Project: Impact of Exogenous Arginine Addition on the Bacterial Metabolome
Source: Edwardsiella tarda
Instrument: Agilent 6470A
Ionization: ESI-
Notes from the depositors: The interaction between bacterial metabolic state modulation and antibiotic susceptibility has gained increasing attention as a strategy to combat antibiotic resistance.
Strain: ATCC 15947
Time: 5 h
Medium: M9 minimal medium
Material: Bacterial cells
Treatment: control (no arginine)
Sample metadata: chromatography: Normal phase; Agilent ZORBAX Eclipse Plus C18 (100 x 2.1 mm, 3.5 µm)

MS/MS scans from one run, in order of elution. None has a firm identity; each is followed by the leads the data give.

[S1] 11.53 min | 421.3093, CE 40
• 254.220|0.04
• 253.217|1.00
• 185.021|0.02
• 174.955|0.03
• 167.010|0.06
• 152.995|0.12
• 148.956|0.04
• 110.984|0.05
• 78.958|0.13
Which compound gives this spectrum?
Tentative formulas, best first: C22H46O5P- 0.13. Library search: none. The spectrum may be mixed.

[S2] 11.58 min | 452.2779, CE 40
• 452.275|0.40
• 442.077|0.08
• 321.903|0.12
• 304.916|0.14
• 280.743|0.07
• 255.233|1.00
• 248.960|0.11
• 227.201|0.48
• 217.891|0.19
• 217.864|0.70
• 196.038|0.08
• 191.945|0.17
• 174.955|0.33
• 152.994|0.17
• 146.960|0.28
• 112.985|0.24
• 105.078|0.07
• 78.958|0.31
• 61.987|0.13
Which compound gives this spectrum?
The ion is C21H43NO7P-. The spectrum may be mixed.

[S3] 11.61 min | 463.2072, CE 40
• 395.219|0.12 <C18H36O7P- (CHNaO2 lost)>
• 392.261|0.03
• 384.698|0.03
• 297.955|0.02
• 296.266|0.03
• 295.264|0.83
• 267.265|0.05
• 267.233|1.00 <C17H31O2->
• 242.945|0.04
• 227.201|0.29 <C14H27O2->
• 190.928|0.03
• 174.955|0.15
• 167.010|0.06
• 152.995|0.06
• 146.960|0.07
• 146.938|0.04
• 144.843|0.02
• 140.010|0.03
• 124.032|0.02
• 110.984|0.05
• 102.947|0.05
• 78.958|0.21 <O3P->
Which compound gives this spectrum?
Best ion formula, uncertain: C19H37NaO9P-. Another ion of the same compound would help confirm this. The spectrum may be mixed.

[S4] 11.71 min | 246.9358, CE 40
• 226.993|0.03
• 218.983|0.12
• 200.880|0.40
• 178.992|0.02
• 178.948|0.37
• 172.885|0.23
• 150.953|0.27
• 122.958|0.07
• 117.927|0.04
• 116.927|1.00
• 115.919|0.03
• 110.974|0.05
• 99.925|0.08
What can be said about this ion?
Reads as inorganic or metal-containing ion. The spectrum may be mixed.

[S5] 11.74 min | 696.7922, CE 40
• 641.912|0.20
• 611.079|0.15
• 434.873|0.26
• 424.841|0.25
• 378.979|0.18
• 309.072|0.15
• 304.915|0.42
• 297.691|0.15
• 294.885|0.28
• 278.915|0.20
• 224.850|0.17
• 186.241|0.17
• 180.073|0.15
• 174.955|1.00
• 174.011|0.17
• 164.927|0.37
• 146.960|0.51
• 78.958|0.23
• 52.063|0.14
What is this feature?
Reads as inorganic or metal-containing ion.

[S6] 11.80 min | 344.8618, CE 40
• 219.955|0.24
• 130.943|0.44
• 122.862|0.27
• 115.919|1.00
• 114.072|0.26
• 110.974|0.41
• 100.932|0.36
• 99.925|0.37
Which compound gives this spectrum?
Reads as inorganic or metal-containing ion.

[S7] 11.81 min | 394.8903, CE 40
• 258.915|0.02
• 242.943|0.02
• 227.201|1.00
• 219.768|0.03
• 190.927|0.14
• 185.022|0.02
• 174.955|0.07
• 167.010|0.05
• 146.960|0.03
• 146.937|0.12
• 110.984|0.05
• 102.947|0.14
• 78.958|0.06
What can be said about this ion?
Reads as inorganic or metal-containing ion. This scan alone may not settle the call.

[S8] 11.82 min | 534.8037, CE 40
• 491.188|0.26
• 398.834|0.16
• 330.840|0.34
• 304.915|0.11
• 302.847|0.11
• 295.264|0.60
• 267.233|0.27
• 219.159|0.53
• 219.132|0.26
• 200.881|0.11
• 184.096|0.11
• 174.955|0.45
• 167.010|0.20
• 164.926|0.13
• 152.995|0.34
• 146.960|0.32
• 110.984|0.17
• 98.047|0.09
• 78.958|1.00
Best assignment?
Reads as inorganic or metal-containing ion. This scan alone may not settle the call.
